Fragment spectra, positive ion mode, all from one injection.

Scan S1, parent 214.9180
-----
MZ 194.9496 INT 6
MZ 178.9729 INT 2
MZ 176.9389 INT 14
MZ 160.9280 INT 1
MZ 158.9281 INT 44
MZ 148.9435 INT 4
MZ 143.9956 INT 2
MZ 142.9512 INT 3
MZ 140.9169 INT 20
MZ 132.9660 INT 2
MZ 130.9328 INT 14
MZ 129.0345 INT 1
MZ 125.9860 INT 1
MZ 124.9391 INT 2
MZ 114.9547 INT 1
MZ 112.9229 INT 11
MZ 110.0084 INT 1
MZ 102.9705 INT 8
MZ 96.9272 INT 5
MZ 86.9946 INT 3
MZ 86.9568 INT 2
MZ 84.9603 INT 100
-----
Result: Reads as inorganic or metal-containing ion. Observed at 0.2 min.

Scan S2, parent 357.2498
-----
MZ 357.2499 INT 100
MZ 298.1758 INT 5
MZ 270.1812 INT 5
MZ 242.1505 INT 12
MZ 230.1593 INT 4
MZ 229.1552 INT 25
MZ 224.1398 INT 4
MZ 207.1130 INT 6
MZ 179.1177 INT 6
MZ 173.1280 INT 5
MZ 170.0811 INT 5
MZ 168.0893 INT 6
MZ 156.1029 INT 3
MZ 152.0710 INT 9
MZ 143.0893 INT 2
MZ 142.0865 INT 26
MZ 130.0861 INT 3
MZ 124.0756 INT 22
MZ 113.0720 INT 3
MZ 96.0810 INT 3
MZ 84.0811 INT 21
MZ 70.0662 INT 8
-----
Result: Neutral losses: C3H9N to 298.1758. By mass alone: 156.1029 C8H14NO2+, 152.0710 C8H10NO2+, 142.0865 C7H12NO2+, 113.0720 C5H9N2O+, 96.0810 C6H10N+, 84.0811 C5H10N+. Formula candidates: C17H33N4O4+ 0.23. Observed at 0.2 min.

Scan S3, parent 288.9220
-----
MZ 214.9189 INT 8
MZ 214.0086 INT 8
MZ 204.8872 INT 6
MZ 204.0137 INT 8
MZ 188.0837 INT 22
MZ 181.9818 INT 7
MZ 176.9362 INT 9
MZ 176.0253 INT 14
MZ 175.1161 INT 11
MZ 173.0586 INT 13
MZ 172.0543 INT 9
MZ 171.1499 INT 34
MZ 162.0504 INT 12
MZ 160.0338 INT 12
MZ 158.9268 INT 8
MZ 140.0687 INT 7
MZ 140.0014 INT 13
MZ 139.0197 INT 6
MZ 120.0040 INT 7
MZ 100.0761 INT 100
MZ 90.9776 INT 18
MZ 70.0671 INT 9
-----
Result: Not annotated. Observed at 0.2 min.

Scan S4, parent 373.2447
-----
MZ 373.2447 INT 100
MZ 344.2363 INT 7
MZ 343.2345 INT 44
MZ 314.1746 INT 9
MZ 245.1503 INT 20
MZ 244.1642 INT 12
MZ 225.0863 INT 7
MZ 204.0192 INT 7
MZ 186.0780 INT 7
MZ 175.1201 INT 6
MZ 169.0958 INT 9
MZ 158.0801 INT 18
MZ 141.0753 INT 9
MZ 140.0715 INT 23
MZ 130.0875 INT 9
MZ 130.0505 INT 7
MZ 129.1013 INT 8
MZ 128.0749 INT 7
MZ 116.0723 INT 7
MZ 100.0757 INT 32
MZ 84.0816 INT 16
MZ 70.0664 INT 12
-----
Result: Neutral losses: CH2O to 343.2345. The ion is C17H33N4O5+. This scan alone may not settle the call. Observed at 0.2 min.

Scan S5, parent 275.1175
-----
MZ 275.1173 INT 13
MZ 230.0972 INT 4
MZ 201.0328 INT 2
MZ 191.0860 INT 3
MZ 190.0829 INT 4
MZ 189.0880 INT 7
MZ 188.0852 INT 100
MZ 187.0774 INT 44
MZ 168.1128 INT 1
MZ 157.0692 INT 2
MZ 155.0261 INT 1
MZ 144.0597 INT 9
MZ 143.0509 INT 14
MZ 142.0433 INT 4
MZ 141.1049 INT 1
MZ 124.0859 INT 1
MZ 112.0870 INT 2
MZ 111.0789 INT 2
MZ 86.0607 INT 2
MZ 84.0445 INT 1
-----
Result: Formula candidates: C10H19N4O3S+ 0.16. Observed at 0.3 min.

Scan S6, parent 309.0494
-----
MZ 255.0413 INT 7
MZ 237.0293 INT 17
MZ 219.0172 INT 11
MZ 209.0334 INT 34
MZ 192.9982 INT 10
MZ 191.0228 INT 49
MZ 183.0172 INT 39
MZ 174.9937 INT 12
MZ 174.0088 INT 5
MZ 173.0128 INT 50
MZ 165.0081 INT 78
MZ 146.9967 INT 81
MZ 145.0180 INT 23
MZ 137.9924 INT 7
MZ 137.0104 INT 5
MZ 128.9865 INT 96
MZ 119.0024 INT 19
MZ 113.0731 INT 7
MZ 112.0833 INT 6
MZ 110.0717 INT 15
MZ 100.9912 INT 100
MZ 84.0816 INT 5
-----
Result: Probably not a sample metabolite as such: calcium adduct ion, CaC9H17O9+. Observed at 0.3 min.

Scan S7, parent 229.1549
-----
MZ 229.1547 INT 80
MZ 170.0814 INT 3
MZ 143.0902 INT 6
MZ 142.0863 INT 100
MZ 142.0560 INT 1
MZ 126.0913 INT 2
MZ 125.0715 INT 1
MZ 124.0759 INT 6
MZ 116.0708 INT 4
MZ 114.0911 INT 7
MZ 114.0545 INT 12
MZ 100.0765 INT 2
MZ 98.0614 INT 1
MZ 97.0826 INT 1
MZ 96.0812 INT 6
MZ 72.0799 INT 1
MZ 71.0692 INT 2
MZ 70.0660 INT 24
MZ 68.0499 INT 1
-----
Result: [M]+ of C11H21N2O3; best candidate, uncertain: Tmap, CC(C(=O)N1CCCC1C(=O)[O-])[N+](C)(C)C. Observed at 0.3 min.
Chance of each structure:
Tmap, CC(C(=O)N1CCCC1C(=O)[O-])[N+](C)(C)C as [M]+: 68%
C[N+](C)(C)CCC(=O)N1CCCC1C(=O)O as [M]+ (in silico): 3%
other: 29%

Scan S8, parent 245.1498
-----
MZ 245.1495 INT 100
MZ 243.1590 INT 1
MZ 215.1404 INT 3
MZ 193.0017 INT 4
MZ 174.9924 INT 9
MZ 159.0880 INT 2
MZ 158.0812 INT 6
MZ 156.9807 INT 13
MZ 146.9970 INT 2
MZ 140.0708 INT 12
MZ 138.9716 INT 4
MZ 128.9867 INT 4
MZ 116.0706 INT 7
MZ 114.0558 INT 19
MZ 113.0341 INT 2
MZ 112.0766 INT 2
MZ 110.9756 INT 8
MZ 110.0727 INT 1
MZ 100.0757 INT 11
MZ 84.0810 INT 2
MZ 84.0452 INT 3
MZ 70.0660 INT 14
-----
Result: Neutral losses: CH2O to 215.1404. The ion is C11H21N2O4+. This scan alone may not settle the call. Observed at 0.3 min.

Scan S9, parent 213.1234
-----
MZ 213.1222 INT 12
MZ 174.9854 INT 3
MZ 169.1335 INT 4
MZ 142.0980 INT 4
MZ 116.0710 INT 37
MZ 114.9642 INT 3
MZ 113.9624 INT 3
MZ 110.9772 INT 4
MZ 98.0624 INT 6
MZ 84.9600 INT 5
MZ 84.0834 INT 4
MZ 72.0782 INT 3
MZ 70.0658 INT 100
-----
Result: Likely Pro-Pro, O=C(O)C1CCCN1C(=O)C1CCCN1 or a close isomer (C10H16N2O3, [M+H]+). Class: Carboxylic acids and derivatives. Observed at 0.3 min.
Chance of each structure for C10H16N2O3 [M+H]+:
Pro-Pro, O=C(O)C1CCCN1C(=O)C1CCCN1: 72%
other: 28%

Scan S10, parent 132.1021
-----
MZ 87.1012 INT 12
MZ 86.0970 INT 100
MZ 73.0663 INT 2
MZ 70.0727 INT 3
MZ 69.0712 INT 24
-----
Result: Neutral losses: CH2O2 to 86.0970. Tentatively Leucine, CC(C)CC(N)C(=O)O or a related isomer (C6H13NO2, [M+H]+). Class: Carboxylic acids and derivatives. This scan alone may not settle the call. Observed at 0.4 min.
Chance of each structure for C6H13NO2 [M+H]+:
Leucine, CC(C)CC(N)C(=O)O: 52%
Isoleucine, CCC(C)C(N)C(=O)O: 8%
other: 40%

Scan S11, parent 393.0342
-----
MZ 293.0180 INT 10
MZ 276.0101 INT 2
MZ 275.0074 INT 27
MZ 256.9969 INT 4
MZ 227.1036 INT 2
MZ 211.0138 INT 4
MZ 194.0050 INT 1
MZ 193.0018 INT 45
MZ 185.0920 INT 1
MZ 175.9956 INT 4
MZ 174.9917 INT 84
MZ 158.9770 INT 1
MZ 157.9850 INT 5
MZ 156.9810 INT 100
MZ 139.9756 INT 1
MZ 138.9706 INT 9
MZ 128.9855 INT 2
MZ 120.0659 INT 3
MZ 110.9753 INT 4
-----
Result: Formula candidates: C11H13N4O10S+ 0.34. Observed at 0.4 min.

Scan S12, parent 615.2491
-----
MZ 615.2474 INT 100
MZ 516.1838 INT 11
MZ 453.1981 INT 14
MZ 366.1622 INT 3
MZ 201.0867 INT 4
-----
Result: Neutral losses: C6H10O5 to 453.1981. Ion C24H40N4NaO13+, likely [M+Na]+ of C24H40N4O13; structure open. Class: Carboxylic acids and derivatives. Another ion of the same compound would help confirm this. Observed at 0.4 min.

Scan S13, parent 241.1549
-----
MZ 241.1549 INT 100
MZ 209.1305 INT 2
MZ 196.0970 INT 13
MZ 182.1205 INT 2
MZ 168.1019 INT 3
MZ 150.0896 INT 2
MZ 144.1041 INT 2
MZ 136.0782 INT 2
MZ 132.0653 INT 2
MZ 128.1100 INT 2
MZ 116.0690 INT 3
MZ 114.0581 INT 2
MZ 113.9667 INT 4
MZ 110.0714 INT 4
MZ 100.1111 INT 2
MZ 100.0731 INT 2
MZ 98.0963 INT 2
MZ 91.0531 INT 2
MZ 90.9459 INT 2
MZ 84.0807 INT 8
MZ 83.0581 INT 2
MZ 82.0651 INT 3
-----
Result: Neutral losses: C2H7N to 196.0970. The ion is C12H21N2O3+. Observed at 0.4 min.

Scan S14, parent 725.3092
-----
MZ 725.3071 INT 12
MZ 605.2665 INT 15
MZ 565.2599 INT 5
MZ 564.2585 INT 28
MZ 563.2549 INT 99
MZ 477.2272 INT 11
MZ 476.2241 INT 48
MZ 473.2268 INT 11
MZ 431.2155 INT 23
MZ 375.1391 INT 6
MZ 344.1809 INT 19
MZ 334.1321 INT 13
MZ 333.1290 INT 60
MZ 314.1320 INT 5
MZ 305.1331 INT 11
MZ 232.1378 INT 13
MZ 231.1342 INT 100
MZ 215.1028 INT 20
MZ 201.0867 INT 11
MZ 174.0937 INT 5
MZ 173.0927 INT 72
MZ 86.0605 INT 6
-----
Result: Neutral losses: C6H10O5 to 563.2549. Ion formula probably C29H49N4O17+. Observed at 0.5 min.

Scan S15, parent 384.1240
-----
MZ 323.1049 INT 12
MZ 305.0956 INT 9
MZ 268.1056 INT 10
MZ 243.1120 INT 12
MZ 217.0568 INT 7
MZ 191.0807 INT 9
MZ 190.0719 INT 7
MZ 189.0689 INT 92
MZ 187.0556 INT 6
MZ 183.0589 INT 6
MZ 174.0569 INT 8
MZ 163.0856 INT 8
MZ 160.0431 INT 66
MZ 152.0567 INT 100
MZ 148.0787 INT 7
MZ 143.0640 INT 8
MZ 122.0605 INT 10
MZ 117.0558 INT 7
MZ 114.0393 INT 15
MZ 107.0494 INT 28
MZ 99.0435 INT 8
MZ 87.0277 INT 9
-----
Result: Ion formula probably C16H22N3O6S+. This scan alone may not settle the call. Observed at 0.6 min.
Chance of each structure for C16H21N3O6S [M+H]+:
amoxicilloic acid, CC1(C)SC(C(NC(=O)C(N)c2ccc(O)cc2)C(=O)O)NC1C(=O)O: 31%
other: 69%

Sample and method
Organism: Acinonyx jubatus
MS platform: maXis
Preparation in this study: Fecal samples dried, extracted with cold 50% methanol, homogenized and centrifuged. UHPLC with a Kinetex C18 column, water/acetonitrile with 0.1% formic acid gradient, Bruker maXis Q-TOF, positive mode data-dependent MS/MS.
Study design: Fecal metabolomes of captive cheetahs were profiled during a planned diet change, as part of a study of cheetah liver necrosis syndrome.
Treatment: beef-only diet
Material: feces
Extract: 50% methanol
Method: C18 UHPLC, maXis Q-TOF, positive mode
Study: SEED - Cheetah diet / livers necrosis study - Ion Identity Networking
